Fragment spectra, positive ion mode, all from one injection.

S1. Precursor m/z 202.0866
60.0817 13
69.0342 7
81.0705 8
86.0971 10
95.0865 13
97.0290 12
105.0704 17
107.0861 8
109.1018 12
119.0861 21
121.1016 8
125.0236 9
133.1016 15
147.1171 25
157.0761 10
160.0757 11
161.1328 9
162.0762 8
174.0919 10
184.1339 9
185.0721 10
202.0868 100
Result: Tentative composition C12H12NO2+. This scan alone may not settle the call. Eluted at 8.6 min.

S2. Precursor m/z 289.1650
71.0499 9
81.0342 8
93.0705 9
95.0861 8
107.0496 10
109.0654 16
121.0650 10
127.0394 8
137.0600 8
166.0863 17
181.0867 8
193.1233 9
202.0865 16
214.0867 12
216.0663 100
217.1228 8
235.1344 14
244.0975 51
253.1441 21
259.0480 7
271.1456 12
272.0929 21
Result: Tentative composition C14H25O6+. This scan alone may not settle the call. Some main peaks are unassigned, so the spectrum may be mixed. Eluted at 8.5 min.

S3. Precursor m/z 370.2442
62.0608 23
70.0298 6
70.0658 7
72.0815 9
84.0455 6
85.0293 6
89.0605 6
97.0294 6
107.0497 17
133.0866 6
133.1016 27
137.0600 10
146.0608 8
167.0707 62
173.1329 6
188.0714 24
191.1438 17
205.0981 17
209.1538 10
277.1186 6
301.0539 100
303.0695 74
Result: By mass alone: 133.1016 C10H13+, 133.0866 C6H13O3+, 107.0497 C7H7O+, 97.0294 C5H5O2+, 89.0605 C4H9O2+, 85.0293 C4H5O2+, 72.0815 C4H10N+, 70.0658 C4H8N+, 62.0608 C2H8NO+. Eluted at 8.6 min.

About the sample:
Sample origin: Cyrtopodium glutiniferum
Instrument: Q Exactive Plus
Preparation in this study: Orchid extracts analysed on a Q Exactive Plus mass spectrometer.
Project: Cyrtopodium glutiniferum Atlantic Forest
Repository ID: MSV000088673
